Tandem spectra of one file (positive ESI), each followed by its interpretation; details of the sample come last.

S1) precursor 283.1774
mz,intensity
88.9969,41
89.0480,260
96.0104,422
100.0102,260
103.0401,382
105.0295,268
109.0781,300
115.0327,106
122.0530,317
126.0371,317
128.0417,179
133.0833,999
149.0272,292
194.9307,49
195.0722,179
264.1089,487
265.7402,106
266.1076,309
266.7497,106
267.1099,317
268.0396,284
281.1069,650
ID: Ion formula probably C12H27O7+. Another ion of the same compound would help confirm this. Some main peaks are unassigned, so the spectrum may be mixed. RT 327 s.

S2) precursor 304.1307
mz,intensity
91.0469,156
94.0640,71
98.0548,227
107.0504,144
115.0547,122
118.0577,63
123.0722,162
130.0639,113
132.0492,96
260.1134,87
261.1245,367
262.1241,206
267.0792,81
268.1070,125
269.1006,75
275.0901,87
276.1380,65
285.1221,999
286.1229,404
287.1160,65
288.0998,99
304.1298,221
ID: Losses from the precursor: 2 H2O to 268.1070, HNCO to 261.1245. RT 340 s.

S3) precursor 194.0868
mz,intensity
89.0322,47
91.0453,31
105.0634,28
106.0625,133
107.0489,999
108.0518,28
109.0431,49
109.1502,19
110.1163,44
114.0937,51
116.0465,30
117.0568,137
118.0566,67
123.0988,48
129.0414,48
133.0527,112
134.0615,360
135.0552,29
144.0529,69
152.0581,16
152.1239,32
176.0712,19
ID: Candidate ion formulas, none certain: C7H16NO3S+ (43% of fragment height). RT 347 s.

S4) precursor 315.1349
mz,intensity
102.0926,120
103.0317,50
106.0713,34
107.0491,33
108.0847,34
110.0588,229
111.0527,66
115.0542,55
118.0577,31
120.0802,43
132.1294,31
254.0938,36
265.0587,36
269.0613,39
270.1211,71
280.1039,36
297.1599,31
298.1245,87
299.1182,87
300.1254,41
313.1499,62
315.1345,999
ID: Fragments with one fitting formula: 115.0542 C9H7+, 102.0926 C5H12NO+. RT 351 s.

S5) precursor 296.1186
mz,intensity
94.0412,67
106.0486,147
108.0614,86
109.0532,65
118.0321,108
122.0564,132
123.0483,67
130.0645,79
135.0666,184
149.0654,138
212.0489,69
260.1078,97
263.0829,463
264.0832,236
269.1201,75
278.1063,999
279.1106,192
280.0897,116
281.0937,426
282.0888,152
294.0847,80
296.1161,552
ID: Losses from the precursor: H2O to 278.1063. Fragments with one fitting formula: 106.0486 C3H8NO3+. RT 363 s.

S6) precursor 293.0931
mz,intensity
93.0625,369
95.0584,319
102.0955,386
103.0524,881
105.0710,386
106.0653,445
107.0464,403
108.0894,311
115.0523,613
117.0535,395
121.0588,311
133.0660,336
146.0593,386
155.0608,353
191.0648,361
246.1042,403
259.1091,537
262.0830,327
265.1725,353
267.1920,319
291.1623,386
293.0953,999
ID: Unknown. RT 383 s.

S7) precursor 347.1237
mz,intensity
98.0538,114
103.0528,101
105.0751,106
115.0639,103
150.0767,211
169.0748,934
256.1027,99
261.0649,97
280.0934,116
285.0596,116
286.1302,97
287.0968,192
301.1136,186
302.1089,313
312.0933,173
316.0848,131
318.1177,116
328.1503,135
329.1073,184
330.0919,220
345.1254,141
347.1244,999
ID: Losses from the precursor: NH3 to 330.0919, H2O to 329.1073, CH2O2 to 301.1136, C2H4O2 to 287.0968. RT 390 s.

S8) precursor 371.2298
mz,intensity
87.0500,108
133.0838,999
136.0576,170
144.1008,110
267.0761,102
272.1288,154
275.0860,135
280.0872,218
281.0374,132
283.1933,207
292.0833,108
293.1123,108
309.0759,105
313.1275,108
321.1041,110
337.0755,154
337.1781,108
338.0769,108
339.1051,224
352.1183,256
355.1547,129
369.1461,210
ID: Ion formula probably C16H35O9+. Some main peaks are unassigned, so the spectrum may be mixed. RT 399 s.

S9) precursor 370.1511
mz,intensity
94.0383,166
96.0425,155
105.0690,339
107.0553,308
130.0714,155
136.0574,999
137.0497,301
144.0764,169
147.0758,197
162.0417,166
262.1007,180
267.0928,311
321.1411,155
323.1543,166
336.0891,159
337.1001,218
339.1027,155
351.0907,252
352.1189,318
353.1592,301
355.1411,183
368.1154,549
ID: Losses from the precursor: CH5N to 339.1027. RT 424 s.

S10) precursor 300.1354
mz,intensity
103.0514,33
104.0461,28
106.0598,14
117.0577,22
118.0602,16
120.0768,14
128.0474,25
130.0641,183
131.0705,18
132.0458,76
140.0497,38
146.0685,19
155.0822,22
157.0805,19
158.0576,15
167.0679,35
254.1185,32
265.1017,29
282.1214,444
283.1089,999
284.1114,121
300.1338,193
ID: Ion C16H18N3O3+, likely [M+H]+ of C16H17N3O3; structure open. A better scan would help confirm this. RT 427 s.
Chance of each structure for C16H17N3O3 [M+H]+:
  44% O=C1C2CC3(O)c4ccccc4NC3N2C(=O)C2CCCN12
  56% not listed
Peaks:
  130.0641 = C9H8N+
  282.1214 = C16H16N3O2+ loss of H2O
  283.1089 = C16H15N2O3+ loss of NH3
  300.1338 = C16H18N3O3+ (precursor)

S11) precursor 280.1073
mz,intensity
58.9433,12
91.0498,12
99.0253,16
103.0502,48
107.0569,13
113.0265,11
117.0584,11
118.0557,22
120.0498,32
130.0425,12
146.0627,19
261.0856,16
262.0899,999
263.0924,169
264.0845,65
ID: Unknown. RT 440 s.

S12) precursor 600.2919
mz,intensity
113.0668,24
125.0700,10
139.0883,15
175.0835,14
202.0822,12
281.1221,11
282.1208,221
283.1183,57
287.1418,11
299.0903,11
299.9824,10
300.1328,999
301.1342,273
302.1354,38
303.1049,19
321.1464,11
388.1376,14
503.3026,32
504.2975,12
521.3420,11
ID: Candidate ion formulas, none certain: C29H47NO10P+ (91% of fragment height). RT 445 s.

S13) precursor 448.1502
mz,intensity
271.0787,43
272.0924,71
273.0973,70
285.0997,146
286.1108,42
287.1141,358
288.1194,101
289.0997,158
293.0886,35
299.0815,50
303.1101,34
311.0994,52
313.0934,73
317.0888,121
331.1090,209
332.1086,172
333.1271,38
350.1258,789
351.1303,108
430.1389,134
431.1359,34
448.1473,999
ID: Losses from the precursor: H2O to 430.1389. Candidate ion formulas, none certain: C22H27NO7P+ (100% of fragment height); C24H22N3O6+ (100% of fragment height); C22H23N3NaO6+ (100% of fragment height). RT 451 s.

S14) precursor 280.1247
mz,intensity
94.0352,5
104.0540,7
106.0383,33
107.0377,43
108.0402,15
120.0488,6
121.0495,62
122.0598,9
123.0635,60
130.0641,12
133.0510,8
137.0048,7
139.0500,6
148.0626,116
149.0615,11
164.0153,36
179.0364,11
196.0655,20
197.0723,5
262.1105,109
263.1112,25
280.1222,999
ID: Ion C12H18N5OS+, likely [M+H]+ of C12H17N5OS; structure open. RT 452 s.
Chance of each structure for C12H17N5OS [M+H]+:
  13% CSc1nc(NCC=C(C)CO)c2c(ncn2C)n1
  87% not listed
Peaks:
  104.0540 = C4H10NS+
  106.0383 = C5H4N3+
  120.0488 = C4H10NOS+
  121.0495 = C5H5N4+
  122.0598 = C7H8NO+
  130.0641 = C9H8N+
  133.0510 = C6H5N4+
  137.0048 = C7H5OS+
  164.0153 = C8H6NOS+
  179.0364 = C7H7N4S+
  197.0723 = C9H13N2OS+ loss of C3H5N3
  262.1105 = C12H16N5S+ loss of H2O
  280.1222 = C12H18N5OS+ (precursor)

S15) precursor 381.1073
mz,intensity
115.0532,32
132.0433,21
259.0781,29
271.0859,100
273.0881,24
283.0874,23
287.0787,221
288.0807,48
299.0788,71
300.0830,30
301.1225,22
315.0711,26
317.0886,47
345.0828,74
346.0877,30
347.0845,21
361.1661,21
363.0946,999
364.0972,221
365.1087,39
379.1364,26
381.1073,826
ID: Losses from the precursor: H2O to 363.0946. Candidate ion formulas, none certain: C13H22N2O9P+ (94% of fragment height); C18H18N2NaO6+ (91% of fragment height). The first would be C13H21N2O9P as [M+H]+. Under C13H22N2O9P+: fragments: 363.0946 C13H20N2O8P+, 345.0828 C13H18N2O7P+, 299.0788 C12H16N2O5P+, 287.0787 C11H16N2O5P+, 271.0859 C11H16N2O4P+. RT 453 s.

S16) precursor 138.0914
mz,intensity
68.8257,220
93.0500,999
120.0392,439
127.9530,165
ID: Ion formula probably C8H12NO+. Some main peaks are unassigned, so the spectrum may be mixed. RT 458 s.

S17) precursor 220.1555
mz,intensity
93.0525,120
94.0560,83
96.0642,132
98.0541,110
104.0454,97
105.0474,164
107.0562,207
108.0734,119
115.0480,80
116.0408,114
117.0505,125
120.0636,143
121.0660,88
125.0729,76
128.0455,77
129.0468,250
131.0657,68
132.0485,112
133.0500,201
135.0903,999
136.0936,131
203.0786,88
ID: Not annotated. RT 459 s.

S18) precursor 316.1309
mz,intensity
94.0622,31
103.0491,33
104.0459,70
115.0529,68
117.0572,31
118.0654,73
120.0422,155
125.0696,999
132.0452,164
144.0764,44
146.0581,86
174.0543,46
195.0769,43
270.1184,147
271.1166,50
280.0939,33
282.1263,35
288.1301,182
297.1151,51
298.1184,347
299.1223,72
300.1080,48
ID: Ion C16H18N3O4+, likely [M+H]+ of C16H17N3O4; structure open. RT 476 s.
Chance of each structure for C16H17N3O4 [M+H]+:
  18% Asperochramide D, O=C1NC(CC2(O)C(=O)Nc3ccccc32)C(=O)N2CCCC12
  16% Maremycin D2, C=C1NC(=O)C(C(C)C2(O)C(=O)N(C)c3ccccc32)NC1=O
  66% not listed
Peaks:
  115.0529 = C9H7+
  118.0654 = C8H8N+
  120.0422 = C7H6NO+
  125.0696 = C6H9N2O+
  132.0452 = C8H6NO+
  144.0764 = C5H10N3O2+
  146.0581 = C9H8NO+
  174.0543 = C10H8NO2+
  195.0769 = C9H11N2O3+
  288.1301 = C15H18N3O3+ loss of CO
  298.1184 = C16H16N3O3+ loss of H2O

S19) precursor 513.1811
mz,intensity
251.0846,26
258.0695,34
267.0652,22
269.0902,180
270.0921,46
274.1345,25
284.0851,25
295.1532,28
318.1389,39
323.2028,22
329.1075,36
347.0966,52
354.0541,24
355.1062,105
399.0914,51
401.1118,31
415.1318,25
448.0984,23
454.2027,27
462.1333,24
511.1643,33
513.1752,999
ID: Candidate ion formulas, none certain: C28H25N4O6+ (92% of fragment height); C25H29N4O6S+ (92% of fragment height). RT 488 s.

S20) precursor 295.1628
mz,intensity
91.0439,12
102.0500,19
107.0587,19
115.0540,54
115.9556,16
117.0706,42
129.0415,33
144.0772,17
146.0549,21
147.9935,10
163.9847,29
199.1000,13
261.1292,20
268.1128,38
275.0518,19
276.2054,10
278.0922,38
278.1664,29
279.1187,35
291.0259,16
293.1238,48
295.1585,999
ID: Ion formula probably C13H24N2NaO4+. Another ion of the same compound would help confirm this. RT 490 s.

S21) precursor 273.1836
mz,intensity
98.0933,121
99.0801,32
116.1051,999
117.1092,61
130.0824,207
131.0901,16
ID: Ion formula probably C13H25N2O4+. RT 491 s.
Peaks:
  116.1051 = C6H14NO+

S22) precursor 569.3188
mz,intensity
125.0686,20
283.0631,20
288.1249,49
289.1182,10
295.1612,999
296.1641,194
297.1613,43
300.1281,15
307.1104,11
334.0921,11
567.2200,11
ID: Ion formula probably C24H50NaO13+. Another ion of the same compound would help confirm this. Some main peaks are unassigned, so the spectrum may be mixed. RT 503 s.

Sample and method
Organism or sample type: Streptomyces
Instrument: micrOTOF-Q II
Sample: material: bacterial culture extract; medium: A1 liquid medium; method: C18 reverse phase, ESI positive, micrOTOF-Q II; insecticidal activity class: A; extract: ethyl acetate
Title: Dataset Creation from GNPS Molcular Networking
